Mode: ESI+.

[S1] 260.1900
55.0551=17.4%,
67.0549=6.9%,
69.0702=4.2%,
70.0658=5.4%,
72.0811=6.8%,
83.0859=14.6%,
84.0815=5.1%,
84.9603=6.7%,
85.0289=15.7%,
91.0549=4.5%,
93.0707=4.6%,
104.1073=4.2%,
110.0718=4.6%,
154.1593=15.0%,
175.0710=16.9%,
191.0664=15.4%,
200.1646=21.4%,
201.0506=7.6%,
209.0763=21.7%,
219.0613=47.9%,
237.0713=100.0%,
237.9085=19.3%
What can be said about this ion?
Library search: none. Formula: undetermined. Fragments with one fitting formula: 154.1593 C10H20N+, 84.0815 C5H10N+, 83.0859 C6H11+, 72.0811 C4H10N+, 70.0658 C4H8N+, 67.0549 C5H7+, 55.0551 C4H7+. Retention time: 195 s.

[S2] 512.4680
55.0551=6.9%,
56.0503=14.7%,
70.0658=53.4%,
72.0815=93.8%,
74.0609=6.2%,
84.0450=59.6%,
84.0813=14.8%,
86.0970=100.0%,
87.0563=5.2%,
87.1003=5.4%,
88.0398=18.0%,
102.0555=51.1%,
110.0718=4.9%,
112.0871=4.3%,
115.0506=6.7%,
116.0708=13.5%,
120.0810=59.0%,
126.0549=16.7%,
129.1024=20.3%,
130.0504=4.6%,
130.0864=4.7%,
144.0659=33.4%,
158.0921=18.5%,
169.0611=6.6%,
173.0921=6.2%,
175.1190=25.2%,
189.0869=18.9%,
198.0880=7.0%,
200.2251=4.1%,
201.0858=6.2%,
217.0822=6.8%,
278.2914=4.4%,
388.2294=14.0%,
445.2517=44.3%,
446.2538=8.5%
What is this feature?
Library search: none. Tentative formulas, best first: C31H62NO4+ (71% of fragment height). Assuming C31H62NO4+: assigned ions: 120.0810 C8H10N+, 102.0555 C4H8NO2+, 86.0970 C5H12N+, 84.0450 C4H6NO+, 72.0815 C4H10N+, 70.0658 C4H8N+. Retention time: 198 s.

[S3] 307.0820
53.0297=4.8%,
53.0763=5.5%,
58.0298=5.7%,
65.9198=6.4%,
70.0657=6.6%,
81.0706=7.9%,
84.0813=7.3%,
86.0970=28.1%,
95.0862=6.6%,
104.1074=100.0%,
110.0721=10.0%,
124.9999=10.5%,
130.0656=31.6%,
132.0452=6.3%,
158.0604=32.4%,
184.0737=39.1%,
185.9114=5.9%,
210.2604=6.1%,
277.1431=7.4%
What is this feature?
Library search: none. Formula: undetermined. Fragments with one fitting formula: 130.0656 C9H8N+, 104.1074 C5H14NO+, 95.0862 C7H11+, 86.0970 C5H12N+, 84.0813 C5H10N+, 81.0706 C6H9+, 70.0657 C4H8N+, 58.0298 C2H4NO+. Retention time: 199 s.

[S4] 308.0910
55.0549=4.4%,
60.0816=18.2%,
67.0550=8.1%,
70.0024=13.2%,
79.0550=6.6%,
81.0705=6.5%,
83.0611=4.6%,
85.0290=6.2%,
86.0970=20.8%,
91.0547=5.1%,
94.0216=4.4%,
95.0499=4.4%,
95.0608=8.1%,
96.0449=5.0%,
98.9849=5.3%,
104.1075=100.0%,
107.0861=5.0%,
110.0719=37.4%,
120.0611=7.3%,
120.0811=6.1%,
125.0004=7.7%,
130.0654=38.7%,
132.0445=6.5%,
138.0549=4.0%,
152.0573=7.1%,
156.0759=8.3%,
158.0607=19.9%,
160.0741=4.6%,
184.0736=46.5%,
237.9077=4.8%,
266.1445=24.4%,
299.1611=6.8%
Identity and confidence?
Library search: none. Tentative formulas, best first: C13H15ClN5O2+ (84% of fragment height); C10H18N3O6S+ (91% of fragment height). Fragments with one fitting formula: 130.0654 C9H8N+, 104.1075 C5H14NO+, 95.0608 C5H7N2+, 86.0970 C5H12N+, 81.0705 C6H9+, 79.0550 C6H7+, 67.0550 C5H7+, 60.0816 C3H10N+. Retention time: 199 s.

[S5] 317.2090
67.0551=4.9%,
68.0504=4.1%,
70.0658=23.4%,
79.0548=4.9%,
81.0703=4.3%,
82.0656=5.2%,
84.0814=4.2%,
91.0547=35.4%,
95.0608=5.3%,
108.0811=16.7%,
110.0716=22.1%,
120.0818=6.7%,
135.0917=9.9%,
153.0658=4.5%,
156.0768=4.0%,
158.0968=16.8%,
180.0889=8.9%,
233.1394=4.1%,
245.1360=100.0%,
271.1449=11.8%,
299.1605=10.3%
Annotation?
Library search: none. Formula: undetermined. Fragments with one fitting formula: 108.0811 C7H10N+, 95.0608 C5H7N2+, 91.0547 C7H7+, 82.0656 C5H8N+, 70.0658 C4H8N+. Retention time: 199 s.

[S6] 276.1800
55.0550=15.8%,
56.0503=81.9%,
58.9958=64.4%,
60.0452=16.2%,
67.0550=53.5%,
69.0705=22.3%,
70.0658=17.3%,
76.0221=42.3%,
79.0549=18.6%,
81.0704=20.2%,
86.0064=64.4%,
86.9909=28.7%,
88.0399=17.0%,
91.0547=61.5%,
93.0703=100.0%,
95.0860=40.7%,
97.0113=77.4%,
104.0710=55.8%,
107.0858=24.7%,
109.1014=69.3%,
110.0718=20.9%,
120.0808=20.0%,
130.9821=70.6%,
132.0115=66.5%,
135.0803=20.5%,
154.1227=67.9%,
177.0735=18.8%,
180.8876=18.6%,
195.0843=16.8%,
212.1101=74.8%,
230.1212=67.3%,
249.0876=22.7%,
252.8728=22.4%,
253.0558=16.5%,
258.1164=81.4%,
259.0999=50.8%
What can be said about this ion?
Composition C13H26NO5+; not identified further. A better scan would help confirm this. Retention time: 200 s.

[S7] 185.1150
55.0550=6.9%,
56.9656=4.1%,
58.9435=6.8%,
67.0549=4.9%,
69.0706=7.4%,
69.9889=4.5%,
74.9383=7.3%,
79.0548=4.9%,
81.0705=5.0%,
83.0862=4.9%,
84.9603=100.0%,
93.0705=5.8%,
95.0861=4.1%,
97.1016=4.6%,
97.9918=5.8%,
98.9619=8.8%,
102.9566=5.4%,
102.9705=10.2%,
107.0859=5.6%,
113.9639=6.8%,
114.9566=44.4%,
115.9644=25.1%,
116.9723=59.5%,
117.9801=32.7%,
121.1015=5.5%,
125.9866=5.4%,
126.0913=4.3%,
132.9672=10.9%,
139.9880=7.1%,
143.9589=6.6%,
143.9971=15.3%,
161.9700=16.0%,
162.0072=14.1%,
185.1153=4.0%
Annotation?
Reads as inorganic or metal-containing ion. A better scan would help confirm this. Retention time: 207 s.

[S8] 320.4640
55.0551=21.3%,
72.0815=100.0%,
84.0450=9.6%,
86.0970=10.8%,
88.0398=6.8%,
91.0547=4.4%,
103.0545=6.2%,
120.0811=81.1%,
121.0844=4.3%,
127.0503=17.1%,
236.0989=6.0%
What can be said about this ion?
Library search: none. Formula: undetermined. Fragments with one fitting formula: 120.0811 C8H10N+, 103.0545 C8H7+, 88.0398 C3H6NO2+, 86.0970 C5H12N+, 84.0450 C4H6NO+, 72.0815 C4H10N+, 55.0551 C4H7+. Retention time: 212 s.

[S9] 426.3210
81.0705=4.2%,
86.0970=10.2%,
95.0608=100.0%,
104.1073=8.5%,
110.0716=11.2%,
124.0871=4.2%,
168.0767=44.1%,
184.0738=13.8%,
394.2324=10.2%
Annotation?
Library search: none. Formula: undetermined. Fragments with one fitting formula: 104.1073 C5H14NO+, 95.0608 C5H7N2+, 86.0970 C5H12N+. Retention time: 213 s.

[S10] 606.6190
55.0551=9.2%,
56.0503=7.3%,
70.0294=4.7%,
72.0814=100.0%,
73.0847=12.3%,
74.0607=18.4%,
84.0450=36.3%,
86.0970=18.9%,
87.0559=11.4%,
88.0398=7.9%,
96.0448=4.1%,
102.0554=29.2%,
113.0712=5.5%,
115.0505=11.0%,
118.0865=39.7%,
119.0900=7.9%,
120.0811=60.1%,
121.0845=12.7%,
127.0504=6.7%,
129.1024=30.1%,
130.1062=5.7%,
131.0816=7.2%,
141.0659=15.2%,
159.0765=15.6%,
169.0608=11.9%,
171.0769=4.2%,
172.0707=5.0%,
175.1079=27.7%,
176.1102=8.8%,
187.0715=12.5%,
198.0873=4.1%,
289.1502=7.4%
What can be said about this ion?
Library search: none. Tentative formulas, best first: C40H80NO2+ (54% of fragment height). Fragments with one fitting formula: 120.0811 C8H10N+, 118.0865 C5H12NO2+, 102.0554 C4H8NO2+, 86.0970 C5H12N+, 84.0450 C4H6NO+, 74.0607 C3H8NO+, 72.0814 C4H10N+. Retention time: 214 s.

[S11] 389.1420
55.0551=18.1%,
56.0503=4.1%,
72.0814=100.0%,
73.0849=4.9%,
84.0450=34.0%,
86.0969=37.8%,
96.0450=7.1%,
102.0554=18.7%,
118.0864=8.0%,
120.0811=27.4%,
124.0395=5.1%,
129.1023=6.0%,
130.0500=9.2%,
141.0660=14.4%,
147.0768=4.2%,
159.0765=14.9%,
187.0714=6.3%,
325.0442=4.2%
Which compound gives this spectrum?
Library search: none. Formula: undetermined. Fragments with one fitting formula: 120.0811 C8H10N+, 118.0864 C5H12NO2+, 102.0554 C4H8NO2+, 86.0969 C5H12N+, 84.0450 C4H6NO+, 72.0814 C4H10N+, 55.0551 C4H7+. Retention time: 215 s.

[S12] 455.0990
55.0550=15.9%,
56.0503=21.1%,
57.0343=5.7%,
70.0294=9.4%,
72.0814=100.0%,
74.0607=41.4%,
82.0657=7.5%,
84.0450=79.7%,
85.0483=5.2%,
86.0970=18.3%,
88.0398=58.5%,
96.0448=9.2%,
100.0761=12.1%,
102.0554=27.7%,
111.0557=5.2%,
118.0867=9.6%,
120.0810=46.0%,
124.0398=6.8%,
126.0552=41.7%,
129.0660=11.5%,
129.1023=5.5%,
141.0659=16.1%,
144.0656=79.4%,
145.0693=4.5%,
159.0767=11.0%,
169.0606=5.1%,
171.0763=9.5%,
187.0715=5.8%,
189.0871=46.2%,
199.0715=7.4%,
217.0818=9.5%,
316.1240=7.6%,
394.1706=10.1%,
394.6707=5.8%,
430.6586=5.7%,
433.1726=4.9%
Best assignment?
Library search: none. Formula: undetermined. Fragments with one fitting formula: 120.0810 C8H10N+, 102.0554 C4H8NO2+, 88.0398 C3H6NO2+, 86.0970 C5H12N+, 84.0450 C4H6NO+, 74.0607 C3H8NO+, 72.0814 C4H10N+, 56.0503 C3H6N+. Retention time: 216 s.

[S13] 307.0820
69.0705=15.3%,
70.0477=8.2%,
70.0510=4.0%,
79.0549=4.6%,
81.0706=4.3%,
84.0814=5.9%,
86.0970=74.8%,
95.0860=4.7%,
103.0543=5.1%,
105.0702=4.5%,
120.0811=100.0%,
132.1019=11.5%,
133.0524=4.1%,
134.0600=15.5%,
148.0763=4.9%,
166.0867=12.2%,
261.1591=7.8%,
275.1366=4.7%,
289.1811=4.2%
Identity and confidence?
Tentative composition C16H11N4O3+. The call may need more than this one scan. Retention time: 223 s.

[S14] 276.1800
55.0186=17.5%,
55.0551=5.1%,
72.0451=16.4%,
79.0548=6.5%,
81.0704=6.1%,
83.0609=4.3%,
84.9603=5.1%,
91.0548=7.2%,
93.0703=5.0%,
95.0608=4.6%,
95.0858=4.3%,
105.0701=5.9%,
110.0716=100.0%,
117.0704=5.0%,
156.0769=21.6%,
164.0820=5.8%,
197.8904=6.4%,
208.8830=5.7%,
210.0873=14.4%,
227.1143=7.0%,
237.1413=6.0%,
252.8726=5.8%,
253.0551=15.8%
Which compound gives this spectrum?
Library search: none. Tentative formulas, best first: C13H26NO5+ (58% of fragment height). Fragments with one fitting formula: 105.0701 C8H9+, 91.0548 C7H7+, 81.0704 C6H9+, 79.0548 C6H7+, 72.0451 C3H6NO+, 55.0551 C4H7+, 55.0186 C3H3O+. Retention time: 225 s.

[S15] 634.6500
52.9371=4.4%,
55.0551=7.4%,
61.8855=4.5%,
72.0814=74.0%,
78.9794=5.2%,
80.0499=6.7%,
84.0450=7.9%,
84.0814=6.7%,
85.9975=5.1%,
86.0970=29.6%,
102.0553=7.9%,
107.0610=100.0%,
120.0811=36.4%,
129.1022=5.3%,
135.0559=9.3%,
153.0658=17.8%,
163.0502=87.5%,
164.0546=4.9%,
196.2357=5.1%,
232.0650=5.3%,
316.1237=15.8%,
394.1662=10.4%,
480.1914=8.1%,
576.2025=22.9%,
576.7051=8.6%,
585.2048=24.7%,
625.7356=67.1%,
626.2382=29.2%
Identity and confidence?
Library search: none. Formula: undetermined. Fragments with one fitting formula: 120.0811 C8H10N+, 102.0553 C4H8NO2+, 86.0970 C5H12N+, 84.0814 C5H10N+, 84.0450 C4H6NO+, 80.0499 C5H6N+, 72.0814 C4H10N+, 55.0551 C4H7+. Retention time: 236 s.

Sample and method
Organism or sample type: Papio
Mass spectrometer: Q Exactive
Study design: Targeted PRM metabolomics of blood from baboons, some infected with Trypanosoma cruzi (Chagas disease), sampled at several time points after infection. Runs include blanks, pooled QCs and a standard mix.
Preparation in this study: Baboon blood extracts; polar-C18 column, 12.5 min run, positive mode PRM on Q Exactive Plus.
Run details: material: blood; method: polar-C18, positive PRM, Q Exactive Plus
Title: Massive UTEP BB Pos PRM 04192019
Accession: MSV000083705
